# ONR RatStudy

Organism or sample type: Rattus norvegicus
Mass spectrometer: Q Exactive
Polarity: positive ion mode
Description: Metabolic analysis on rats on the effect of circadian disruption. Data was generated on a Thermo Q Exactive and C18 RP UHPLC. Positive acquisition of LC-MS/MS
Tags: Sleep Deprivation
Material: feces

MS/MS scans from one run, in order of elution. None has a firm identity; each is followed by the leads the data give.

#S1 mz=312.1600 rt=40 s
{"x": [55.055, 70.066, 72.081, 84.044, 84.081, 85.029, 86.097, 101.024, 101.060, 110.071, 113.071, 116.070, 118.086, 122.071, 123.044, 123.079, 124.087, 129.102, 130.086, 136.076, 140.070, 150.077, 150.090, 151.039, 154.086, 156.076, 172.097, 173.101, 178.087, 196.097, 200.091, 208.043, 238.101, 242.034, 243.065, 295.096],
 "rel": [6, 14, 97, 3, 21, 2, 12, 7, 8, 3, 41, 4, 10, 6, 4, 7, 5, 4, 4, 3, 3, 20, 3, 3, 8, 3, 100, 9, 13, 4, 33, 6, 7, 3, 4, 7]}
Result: Fragments with one fitting formula: 118.086 C5H12NO2+, 113.071 C5H9N2O+, 101.024 C4H5O3+, 86.097 C5H12N+, 84.081 C5H10N+, 72.081 C4H10N+, 70.066 C4H8N+, 55.055 C4H7+. Possible markers: 84.081 (lysine or pipecolate immonium).

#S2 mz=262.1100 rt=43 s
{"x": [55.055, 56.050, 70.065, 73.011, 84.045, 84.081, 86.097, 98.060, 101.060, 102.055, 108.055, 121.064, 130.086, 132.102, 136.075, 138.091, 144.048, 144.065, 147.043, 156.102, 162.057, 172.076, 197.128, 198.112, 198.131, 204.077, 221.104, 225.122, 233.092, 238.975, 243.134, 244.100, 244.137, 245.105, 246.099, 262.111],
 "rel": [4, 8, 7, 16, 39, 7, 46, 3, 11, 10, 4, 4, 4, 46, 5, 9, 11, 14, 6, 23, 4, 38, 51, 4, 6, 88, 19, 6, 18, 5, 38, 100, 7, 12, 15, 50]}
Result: Losses from the precursor: H2O to 244.100. Fragments with one fitting formula: 156.102 C8H14NO2+, 144.065 C6H10NO3+, 102.055 C4H8NO2+, 86.097 C5H12N+, 84.081 C5H10N+, 84.045 C4H6NO+, 70.065 C4H8N+, 56.050 C3H6N+. Possible markers: 86.097 (leucine or isoleucine immonium), 84.045 (glutamate or glutamine fragment).

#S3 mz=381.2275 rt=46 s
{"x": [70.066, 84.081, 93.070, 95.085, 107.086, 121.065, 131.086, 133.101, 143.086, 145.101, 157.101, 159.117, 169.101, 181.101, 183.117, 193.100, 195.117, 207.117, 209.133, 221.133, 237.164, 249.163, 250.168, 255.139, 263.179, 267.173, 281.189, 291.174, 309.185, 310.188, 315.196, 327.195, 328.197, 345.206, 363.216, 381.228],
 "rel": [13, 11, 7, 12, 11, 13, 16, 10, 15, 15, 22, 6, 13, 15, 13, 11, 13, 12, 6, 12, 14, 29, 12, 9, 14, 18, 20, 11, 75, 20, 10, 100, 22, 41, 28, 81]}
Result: Candidate ion formulas, none certain: C22H29N4O2+ (90% of fragment height). Losses from the precursor: H2O to 363.216, 2 H2O to 345.206, 3 H2O to 327.195. Fragments with one fitting formula: 169.101 C13H13+, 159.117 C12H15+, 157.101 C12H13+, 145.101 C11H13+, 143.086 C11H11+, 133.101 C10H13+, 131.086 C10H11+, 107.086 C8H11+, 95.085 C7H11+, 93.070 C7H9+, 84.081 C5H10N+, 70.066 C4H8N+.

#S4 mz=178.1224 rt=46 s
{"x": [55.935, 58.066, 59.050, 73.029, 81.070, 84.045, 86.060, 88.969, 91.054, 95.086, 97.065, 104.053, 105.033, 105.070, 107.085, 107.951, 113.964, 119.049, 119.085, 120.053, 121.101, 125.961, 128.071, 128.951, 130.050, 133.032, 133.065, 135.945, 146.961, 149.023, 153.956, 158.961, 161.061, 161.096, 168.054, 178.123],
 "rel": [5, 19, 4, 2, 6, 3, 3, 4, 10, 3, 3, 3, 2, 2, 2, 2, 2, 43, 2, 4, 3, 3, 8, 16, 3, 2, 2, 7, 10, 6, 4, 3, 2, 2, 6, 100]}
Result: [M]+ of C11H16NO; best candidate, uncertain: trimethyl(phenacyl)azanium, C[N+](C)(C)CC(=O)c1ccccc1. Estimated probability 0.59.
Peak formulas, by exact mass: 58.066 C3H8N+; 59.050 C3H7O+; 81.070 C6H9+ loss of C5H7NO; 84.045 C4H6NO+ loss of C7H10; 86.060 C4H8NO+ loss of C7H8; 91.054 C7H7+ loss of C4H9NO; 95.086 C7H11+ loss of C4H5NO; 97.065 C6H9O+ loss of C5H7N; 105.033 C7H5O+ loss of C4H11N; 105.070 C8H9+ loss of C3H7NO; 107.085 C8H11+ loss of C3H5NO; 119.049 C8H7O+ loss of C3H9N; 119.085 C9H11+ loss of C2H5NO; 133.065 C9H9O+ loss of C2H7N; 161.096 C11H13O+ loss of NH3; 178.123 C11H16NO+ (precursor)
Possible structures for C11H16NO [M]+ (probability): 0.59 trimethyl(phenacyl)azanium, C[N+](C)(C)CC(=O)c1ccccc1; 0.41 something else

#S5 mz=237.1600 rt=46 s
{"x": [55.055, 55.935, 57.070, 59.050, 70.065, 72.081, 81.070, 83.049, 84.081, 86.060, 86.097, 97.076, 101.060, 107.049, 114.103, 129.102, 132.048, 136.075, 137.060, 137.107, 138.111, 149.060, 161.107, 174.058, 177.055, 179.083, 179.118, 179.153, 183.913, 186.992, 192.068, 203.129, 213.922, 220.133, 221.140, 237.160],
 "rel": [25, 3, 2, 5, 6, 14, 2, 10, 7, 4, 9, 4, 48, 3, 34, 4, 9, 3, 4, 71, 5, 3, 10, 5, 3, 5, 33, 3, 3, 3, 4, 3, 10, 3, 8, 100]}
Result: Ion C13H21N2O2+, likely [M+H]+ of C13H20N2O2; structure open. Estimated probability 0.73.
Peak formulas, by exact mass: 55.055 C4H7+; 59.050 C3H7O+; 70.065 C4H8N+; 72.081 C4H10N+; 83.049 C5H7O+; 84.081 C5H10N+; 86.060 C4H8NO+; 86.097 C5H12N+; 97.076 C5H9N2+; 101.060 C5H9O2+; 107.049 C7H7O+; 129.102 C6H13N2O+; 136.075 C8H10NO+; 137.060 C8H9O2+; 137.107 C8H13N2+; 149.060 C9H9O2+ loss of C4H12N2; 161.107 C10H13N2+ loss of C3H8O2; 179.118 C10H15N2O+ loss of C3H6O; 179.153 C11H19N2+ loss of C2H2O2; 220.133 C13H18NO2+ loss of NH3; 237.160 C13H21N2O2+ (precursor)

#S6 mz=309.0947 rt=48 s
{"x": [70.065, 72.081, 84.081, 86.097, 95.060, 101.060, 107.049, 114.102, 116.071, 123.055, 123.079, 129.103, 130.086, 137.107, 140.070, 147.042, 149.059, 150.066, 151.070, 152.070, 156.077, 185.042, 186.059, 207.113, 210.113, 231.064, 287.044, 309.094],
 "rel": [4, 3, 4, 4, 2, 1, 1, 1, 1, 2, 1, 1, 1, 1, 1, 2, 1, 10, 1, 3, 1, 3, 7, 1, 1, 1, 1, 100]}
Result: Losses from the precursor: C6H10O5 to 147.042. Fragments with one fitting formula: 130.086 C6H12NO2+, 129.103 C6H13N2O+, 116.071 C5H10NO2+, 114.102 C5H12N3+, 101.060 C5H9O2+, 95.060 C5H7N2+, 86.097 C5H12N+, 84.081 C5H10N+, 72.081 C4H10N+, 70.065 C4H8N+. Possible markers: 86.097 (leucine or isoleucine immonium), 84.081 (lysine or pipecolate immonium), 70.065 (proline immonium).

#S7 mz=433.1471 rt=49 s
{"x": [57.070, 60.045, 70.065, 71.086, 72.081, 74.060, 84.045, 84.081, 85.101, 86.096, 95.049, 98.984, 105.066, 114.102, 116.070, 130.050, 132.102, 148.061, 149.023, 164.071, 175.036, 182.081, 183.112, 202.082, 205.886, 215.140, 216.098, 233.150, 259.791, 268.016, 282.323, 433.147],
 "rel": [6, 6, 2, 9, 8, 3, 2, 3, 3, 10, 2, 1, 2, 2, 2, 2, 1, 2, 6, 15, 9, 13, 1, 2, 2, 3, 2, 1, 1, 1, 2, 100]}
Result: Fragments with one fitting formula: 130.050 C5H8NO3+, 116.070 C5H10NO2+, 114.102 C5H12N3+, 86.096 C5H12N+, 85.101 C6H13+, 84.081 C5H10N+, 84.045 C4H6NO+, 74.060 C3H8NO+, 72.081 C4H10N+, 71.086 C5H11+, 70.065 C4H8N+, 60.045 C2H6NO+, 57.070 C4H9+. Possible markers: 86.096 (leucine or isoleucine immonium), 84.081 (lysine or pipecolate immonium), 84.045 (glutamate or glutamine fragment).

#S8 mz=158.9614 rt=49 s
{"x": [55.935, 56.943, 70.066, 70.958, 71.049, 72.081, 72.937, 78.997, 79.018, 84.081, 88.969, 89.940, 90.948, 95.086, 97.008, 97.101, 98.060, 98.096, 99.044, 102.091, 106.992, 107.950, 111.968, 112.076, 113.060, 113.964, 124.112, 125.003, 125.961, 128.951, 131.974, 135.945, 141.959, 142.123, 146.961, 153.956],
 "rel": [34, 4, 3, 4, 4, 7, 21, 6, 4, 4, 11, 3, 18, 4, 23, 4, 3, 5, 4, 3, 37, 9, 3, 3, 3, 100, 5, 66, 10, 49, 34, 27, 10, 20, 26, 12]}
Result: Likely inorganic or metal-containing ion. Estimated probability 0.80.

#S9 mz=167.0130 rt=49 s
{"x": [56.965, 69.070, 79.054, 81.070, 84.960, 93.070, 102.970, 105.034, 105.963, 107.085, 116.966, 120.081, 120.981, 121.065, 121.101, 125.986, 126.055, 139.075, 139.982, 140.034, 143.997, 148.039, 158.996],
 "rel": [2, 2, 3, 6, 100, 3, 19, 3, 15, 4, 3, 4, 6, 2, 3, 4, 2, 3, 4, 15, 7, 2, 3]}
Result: Probably not a sample metabolite as such: calcium adduct ion, CaC5H7N2O2+. Estimated probability 0.86.

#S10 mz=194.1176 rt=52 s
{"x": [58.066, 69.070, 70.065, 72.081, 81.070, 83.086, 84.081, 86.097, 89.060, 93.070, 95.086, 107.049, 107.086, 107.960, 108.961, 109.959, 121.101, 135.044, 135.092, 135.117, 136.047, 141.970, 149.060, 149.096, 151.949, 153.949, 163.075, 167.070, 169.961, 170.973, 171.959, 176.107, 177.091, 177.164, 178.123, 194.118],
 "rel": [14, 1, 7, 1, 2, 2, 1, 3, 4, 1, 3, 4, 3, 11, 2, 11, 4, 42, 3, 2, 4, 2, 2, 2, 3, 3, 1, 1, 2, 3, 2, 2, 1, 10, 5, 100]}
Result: Ion C11H16NO2+, likely [M+H]+ of C11H15NO2; structure open. Estimated probability 0.87.
Peak formulas, by exact mass: 58.066 C3H8N+; 70.065 C4H8N+; 81.070 C6H9+; 86.097 C5H12N+; 95.086 C7H11+ loss of C4H5NO2; 107.049 C7H7O+ loss of C4H9NO; 107.086 C8H11+ loss of C3H5NO2; 135.044 C8H7O2+ loss of C3H9N; 149.060 C9H9O2+ loss of C2H7N; 176.107 C11H14NO+ loss of H2O; 194.118 C11H16NO2+ (precursor)

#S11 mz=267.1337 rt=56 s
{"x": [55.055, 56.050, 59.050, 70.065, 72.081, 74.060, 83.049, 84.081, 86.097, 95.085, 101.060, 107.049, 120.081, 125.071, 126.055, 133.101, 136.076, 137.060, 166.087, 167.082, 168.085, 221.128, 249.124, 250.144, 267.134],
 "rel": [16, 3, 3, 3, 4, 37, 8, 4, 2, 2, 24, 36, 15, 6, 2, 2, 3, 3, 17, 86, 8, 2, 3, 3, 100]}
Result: Tentatively H-Thr-Phe-OH, CC(O)C(N)C(=O)NC(Cc1ccccc1)C(=O)O or a related isomer (C13H18N2O4, [M+H]+). Likely class: Carboxylic acids and derivatives. Estimated probability 0.64.
Peak formulas, by exact mass: 55.055 C4H7+; 56.050 C3H6N+; 72.081 C4H10N+; 74.060 C3H8NO+; 83.049 C5H7O+; 84.081 C5H10N+; 101.060 C5H9O2+; 107.049 C7H7O+; 120.081 C8H10N+; 125.071 C6H9N2O+; 166.087 C9H12NO2+; 167.082 C8H11N2O2+; 267.134 C13H19N2O4+ (precursor)
Possible structures for C13H18N2O4 [M+H]+ (probability): 0.64 H-Thr-Phe-OH, CC(O)C(N)C(=O)NC(Cc1ccccc1)C(=O)O; 0.36 something else

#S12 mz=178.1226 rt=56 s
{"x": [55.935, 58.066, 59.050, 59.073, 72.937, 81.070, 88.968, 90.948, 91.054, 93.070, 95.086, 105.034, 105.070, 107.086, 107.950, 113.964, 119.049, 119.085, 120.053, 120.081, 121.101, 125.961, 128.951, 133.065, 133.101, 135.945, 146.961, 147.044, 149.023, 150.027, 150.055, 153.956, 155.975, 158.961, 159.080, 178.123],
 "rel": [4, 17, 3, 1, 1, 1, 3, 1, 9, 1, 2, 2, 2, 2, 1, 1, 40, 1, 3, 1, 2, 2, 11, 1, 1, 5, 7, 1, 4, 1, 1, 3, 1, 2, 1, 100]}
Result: [M]+ of C11H16NO; best candidate, uncertain: trimethyl(phenacyl)azanium, C[N+](C)(C)CC(=O)c1ccccc1. Estimated probability 0.61.
Peak formulas, by exact mass: 58.066 C3H8N+; 59.050 C3H7O+; 91.054 C7H7+ loss of C4H9NO; 105.034 C7H5O+ loss of C4H11N; 107.086 C8H11+ loss of C3H5NO; 119.049 C8H7O+ loss of C3H9N; 178.123 C11H16NO+ (precursor)
Possible structures for C11H16NO [M]+ (probability): 0.61 trimethyl(phenacyl)azanium, C[N+](C)(C)CC(=O)c1ccccc1; 0.39 something else

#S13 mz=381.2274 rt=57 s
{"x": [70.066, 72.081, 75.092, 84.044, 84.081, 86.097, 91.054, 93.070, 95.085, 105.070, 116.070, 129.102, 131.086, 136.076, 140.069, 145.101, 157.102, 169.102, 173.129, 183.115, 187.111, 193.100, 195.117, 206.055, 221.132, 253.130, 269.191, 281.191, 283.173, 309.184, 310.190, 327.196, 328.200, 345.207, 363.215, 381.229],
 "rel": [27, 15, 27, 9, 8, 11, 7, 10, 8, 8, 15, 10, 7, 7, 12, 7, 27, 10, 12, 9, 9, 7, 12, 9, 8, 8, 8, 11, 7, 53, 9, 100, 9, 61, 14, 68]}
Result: Candidate ion formulas, none certain: C22H29N4O2+ (92% of fragment height). Losses from the precursor: 2 H2O to 345.207, 3 H2O to 327.196. Fragments with one fitting formula: 169.102 C13H13+, 157.102 C12H13+, 145.101 C11H13+, 136.076 C8H10NO+, 131.086 C10H11+, 116.070 C5H10NO2+, 105.070 C8H9+, 95.085 C7H11+, 93.070 C7H9+, 91.054 C7H7+, 86.097 C5H12N+, 84.081 C5H10N+, 84.044 C4H6NO+, 75.092 C3H11N2+, 72.081 C4H10N+, 70.066 C4H8N+. Possible markers: 70.066 (proline immonium).

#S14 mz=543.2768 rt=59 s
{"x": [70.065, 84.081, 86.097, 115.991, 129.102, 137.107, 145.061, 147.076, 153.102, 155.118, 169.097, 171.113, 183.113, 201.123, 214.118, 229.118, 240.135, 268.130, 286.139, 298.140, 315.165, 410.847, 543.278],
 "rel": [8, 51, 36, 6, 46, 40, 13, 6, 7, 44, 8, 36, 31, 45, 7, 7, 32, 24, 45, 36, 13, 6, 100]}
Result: Fragments with one fitting formula: 155.118 C8H15N2O+, 147.076 C5H11N2O3+, 137.107 C8H13N2+, 86.097 C5H12N+, 84.081 C5H10N+, 70.065 C4H8N+. Possible markers: 86.097 (leucine or isoleucine immonium), 84.081 (lysine or pipecolate immonium), 70.065 (proline immonium).

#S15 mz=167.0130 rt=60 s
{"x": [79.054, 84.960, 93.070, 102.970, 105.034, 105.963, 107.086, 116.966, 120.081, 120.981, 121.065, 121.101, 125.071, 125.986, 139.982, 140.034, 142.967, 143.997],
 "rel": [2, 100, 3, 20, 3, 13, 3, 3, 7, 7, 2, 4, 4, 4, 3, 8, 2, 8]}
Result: Likely inorganic or metal-containing ion. Estimated probability 0.80.

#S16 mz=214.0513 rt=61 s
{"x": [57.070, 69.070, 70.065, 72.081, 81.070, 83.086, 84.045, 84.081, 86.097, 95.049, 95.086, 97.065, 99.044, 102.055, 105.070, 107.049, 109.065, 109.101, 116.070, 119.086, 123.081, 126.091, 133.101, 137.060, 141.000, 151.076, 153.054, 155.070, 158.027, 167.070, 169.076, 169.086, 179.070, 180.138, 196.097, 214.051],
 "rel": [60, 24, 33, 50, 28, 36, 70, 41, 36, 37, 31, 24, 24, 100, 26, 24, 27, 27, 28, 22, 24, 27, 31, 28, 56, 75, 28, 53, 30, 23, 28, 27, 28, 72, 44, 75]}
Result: Likely N-acetyl-dl-methionine, CSCCC(NC(C)=O)C(=O)O (C7H13NO3S, [M+Na]+). Another ion of the same compound would help confirm this. Estimated probability 0.83.
Peak formulas, by exact mass: 57.070 C4H9+; 69.070 C5H9+; 70.065 C4H8N+; 72.081 C4H10N+; 81.070 C6H9+; 83.086 C6H11+; 84.045 C4H6NO+; 84.081 C5H10N+; 86.097 C5H12N+; 95.049 C6H7O+; 95.086 C7H11+; 97.065 C6H9O+; 99.044 C5H7O2+; 102.055 C4H8NO2+; 107.049 C7H7O+; 109.065 C7H9O+; 116.070 C5H10NO2+ loss of C2H3NaOS; 126.091 C7H12NO+ loss of HNaO2S; 141.000 C6H5O2S+ loss of CH8NNaO; 158.027 C6H8NO2S+ loss of CH5NaO; 214.051 C7H13NNaO3S+ (precursor)
